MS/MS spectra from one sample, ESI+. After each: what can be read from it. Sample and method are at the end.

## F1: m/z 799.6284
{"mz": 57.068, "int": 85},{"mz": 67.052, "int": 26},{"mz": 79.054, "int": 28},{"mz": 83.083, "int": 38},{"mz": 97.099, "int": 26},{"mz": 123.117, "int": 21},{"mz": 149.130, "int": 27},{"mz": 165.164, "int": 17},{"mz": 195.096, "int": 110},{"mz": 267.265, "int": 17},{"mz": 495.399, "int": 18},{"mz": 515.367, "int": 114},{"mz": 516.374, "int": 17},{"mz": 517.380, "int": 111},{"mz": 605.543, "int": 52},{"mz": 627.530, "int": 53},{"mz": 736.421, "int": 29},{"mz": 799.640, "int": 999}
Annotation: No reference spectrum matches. Formula: undetermined. By mass alone: 165.164 C12H21+, 123.117 C9H15+, 79.054 C6H7+. RT = 13.1 min

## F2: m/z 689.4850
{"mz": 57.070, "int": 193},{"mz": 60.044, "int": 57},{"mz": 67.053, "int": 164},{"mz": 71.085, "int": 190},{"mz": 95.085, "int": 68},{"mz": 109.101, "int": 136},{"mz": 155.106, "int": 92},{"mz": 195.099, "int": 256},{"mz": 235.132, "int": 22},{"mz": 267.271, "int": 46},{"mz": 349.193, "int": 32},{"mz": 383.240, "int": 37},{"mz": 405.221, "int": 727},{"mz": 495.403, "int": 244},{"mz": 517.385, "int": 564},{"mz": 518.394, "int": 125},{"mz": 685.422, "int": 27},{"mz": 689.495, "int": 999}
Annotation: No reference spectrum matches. Formula: undetermined. By mass alone: 109.101 C8H13+, 95.085 C7H11+, 71.085 C5H11+, 60.044 C2H6NO+, 57.070 C4H9+. RT = 13.3 min

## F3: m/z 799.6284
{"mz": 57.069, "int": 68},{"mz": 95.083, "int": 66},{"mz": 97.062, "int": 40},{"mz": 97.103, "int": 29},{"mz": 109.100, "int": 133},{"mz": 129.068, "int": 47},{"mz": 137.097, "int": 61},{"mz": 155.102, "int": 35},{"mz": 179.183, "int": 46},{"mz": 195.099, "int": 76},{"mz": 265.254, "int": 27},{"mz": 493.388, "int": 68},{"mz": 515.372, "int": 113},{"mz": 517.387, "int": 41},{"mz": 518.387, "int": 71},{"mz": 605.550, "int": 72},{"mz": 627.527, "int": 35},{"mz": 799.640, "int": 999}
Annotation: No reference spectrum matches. Formula: undetermined. By mass alone: 137.097 C9H13O+, 57.069 C4H9+. RT = 13.3 min

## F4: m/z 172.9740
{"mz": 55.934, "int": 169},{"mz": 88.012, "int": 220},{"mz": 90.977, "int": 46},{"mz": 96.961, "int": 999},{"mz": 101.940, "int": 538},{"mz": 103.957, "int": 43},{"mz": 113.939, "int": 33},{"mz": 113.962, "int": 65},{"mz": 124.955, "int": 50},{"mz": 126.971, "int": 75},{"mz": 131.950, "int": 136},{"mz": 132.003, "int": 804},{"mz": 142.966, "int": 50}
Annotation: Reads as inorganic or metal-containing ion. Estimated probability 0.80. RT = 13.5 min

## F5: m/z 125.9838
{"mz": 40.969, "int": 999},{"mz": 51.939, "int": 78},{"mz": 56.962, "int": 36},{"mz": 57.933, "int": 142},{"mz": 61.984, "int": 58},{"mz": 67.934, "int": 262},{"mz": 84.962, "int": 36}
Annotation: Reads as inorganic or metal-containing ion. Estimated probability 0.80. RT = 13.5 min

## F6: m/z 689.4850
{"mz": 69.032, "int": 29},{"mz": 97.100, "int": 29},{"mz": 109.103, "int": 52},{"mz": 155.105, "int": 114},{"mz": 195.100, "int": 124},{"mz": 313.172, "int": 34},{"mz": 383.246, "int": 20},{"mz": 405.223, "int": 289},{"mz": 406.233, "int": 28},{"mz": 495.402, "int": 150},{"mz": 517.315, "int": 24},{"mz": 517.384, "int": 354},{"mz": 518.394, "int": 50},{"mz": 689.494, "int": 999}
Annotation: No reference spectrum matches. Ranked ion formulas (unconfirmed): C36H70N2O8P+ (81% of fragment height). RT = 13.1 min

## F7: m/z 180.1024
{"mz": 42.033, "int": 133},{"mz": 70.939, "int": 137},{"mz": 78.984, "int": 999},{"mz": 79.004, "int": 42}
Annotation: Tentative composition C10H14NO2+. A better scan would help confirm this. Some main peaks are unassigned, so the spectrum may be mixed. RT = 13.4 min

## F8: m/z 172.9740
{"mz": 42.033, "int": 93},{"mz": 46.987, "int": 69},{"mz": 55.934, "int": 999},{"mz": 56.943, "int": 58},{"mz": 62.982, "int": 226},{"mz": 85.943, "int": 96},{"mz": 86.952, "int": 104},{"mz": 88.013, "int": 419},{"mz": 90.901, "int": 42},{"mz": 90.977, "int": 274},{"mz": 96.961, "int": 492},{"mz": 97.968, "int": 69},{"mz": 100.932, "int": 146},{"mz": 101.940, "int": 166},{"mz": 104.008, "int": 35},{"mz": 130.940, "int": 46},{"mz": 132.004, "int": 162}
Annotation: Reads as inorganic or metal-containing ion. Estimated probability 0.80. RT = 13.5 min

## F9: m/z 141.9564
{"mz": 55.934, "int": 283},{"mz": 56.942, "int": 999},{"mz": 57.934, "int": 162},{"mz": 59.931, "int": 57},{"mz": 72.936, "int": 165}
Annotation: Reads as inorganic or metal-containing ion. Estimated probability 0.80. RT = 13.4 min

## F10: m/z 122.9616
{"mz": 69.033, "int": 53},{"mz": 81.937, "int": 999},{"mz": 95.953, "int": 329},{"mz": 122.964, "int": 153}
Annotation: Reads as inorganic or metal-containing ion. Estimated probability 0.80. RT = 13.5 min

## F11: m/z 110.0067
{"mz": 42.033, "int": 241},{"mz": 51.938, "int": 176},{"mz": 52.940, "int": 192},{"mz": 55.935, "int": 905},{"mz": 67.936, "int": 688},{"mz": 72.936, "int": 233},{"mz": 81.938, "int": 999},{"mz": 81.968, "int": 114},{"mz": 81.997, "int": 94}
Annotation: Reads as inorganic or metal-containing ion. A better scan would help confirm this. Estimated probability 0.77. RT = 13.4 min

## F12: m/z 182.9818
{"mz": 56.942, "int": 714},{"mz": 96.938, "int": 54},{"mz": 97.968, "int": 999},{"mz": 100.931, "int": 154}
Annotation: Reads as inorganic or metal-containing ion. Estimated probability 0.80. RT = 13.4 min

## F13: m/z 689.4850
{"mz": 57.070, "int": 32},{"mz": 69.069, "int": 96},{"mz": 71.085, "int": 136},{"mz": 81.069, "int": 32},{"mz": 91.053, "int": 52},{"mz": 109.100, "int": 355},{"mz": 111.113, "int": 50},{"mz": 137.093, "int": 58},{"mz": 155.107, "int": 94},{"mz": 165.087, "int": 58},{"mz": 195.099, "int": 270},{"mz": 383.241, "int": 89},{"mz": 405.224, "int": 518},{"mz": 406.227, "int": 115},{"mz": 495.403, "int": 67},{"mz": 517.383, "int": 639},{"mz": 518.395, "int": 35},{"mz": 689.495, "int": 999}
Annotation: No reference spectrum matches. Formula: undetermined. By mass alone: 155.107 C9H15O2+, 109.100 C8H13+, 81.069 C6H9+, 71.085 C5H11+, 69.069 C5H9+. RT = 13.2 min

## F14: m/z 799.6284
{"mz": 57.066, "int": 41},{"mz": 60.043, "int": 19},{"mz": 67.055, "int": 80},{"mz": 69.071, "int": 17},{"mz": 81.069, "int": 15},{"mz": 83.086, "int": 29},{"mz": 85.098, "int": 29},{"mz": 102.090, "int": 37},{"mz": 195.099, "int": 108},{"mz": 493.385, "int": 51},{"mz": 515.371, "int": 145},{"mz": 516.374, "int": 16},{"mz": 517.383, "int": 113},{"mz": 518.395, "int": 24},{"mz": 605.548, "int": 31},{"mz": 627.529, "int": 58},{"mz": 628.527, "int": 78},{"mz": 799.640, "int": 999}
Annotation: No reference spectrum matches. Formula: undetermined. By mass alone: 83.086 C6H11+, 81.069 C6H9+, 67.055 C5H7+. RT = 13.2 min

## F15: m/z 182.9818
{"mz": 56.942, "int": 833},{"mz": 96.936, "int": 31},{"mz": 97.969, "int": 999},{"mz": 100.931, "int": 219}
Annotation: Reads as inorganic or metal-containing ion. Estimated probability 0.80. RT = 13.5 min

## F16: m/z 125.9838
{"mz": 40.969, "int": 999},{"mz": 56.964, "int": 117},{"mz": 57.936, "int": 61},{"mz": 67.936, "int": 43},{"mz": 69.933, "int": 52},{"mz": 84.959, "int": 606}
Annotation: Reads as inorganic or metal-containing ion. Estimated probability 0.80. RT = 13.4 min

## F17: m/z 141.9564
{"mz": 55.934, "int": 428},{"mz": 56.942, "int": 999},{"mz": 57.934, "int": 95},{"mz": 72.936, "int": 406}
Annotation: Reads as inorganic or metal-containing ion. Estimated probability 0.80. RT = 13.5 min

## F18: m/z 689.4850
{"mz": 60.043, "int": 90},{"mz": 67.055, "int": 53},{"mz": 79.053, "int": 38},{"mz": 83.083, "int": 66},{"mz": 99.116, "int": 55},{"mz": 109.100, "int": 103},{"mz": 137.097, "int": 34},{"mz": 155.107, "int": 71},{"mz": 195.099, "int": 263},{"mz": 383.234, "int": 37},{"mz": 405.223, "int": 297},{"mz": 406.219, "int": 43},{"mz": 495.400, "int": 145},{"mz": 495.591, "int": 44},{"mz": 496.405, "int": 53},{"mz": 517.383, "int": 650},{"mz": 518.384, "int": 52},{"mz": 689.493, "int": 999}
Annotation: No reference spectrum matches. Formula: undetermined. By mass alone: 137.097 C9H13O+, 99.116 C7H15+, 67.055 C5H7+, 60.043 C2H6NO+. RT = 13.2 min

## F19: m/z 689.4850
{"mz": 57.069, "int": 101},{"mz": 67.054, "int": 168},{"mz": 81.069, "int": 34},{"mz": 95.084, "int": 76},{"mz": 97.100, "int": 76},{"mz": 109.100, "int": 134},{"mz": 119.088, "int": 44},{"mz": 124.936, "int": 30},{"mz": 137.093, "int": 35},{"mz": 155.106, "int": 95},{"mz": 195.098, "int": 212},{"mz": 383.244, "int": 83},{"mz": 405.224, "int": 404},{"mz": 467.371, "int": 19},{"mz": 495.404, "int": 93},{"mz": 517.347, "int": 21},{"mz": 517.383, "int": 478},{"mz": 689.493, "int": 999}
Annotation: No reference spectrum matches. Formula: undetermined. By mass alone: 81.069 C6H9+, 67.054 C5H7+, 57.069 C4H9+. RT = 13.1 min

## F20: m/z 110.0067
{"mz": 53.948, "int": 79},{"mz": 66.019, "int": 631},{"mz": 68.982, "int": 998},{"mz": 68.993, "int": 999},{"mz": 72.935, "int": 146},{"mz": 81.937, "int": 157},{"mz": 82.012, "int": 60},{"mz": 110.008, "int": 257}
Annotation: Reads as inorganic or metal-containing ion. A better scan would help confirm this. Estimated probability 0.77. RT = 13.4 min

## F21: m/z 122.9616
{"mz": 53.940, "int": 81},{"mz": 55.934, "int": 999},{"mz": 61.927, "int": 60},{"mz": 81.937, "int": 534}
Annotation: Reads as inorganic or metal-containing ion. A better scan would help confirm this. Estimated probability 0.78. RT = 13.5 min

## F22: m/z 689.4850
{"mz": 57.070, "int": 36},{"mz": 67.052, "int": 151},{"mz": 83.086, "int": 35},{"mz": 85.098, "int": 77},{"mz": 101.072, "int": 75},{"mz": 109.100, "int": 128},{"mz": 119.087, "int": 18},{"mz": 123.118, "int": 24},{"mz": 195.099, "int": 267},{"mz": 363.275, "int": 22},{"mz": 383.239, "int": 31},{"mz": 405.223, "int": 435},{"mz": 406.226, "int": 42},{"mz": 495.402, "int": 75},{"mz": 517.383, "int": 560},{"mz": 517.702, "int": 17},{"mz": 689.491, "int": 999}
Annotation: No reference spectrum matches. Formula: undetermined. By mass alone: 101.072 C4H9N2O+, 83.086 C6H11+, 57.070 C4H9+. RT = 13.3 min

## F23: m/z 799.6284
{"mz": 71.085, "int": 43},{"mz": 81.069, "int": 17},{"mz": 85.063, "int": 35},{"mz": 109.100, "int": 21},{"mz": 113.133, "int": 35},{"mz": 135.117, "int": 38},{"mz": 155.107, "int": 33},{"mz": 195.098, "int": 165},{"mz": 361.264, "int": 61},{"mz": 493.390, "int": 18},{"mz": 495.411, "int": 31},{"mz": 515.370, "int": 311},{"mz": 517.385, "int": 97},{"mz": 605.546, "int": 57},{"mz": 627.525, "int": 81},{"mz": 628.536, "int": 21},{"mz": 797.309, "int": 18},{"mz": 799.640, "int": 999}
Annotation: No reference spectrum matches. Formula: undetermined. By mass alone: 135.117 C10H15+, 113.133 C8H17+, 81.069 C6H9+, 71.085 C5H11+. RT = 13.3 min

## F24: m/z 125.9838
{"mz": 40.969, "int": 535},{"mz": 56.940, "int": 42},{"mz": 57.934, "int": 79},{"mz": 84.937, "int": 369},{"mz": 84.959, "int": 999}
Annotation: Reads as inorganic or metal-containing ion. Estimated probability 0.80. RT = 13.5 min

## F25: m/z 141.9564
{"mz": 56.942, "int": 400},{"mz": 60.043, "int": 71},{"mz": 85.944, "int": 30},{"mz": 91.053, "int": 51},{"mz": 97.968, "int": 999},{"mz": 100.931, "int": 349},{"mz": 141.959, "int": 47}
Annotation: Reads as inorganic or metal-containing ion. Estimated probability 0.80. RT = 13.4 min

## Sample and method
Organism or sample type: Penicillium atrosanguineum
Instrument: 6545 Q-TOF LC/MS
Preparation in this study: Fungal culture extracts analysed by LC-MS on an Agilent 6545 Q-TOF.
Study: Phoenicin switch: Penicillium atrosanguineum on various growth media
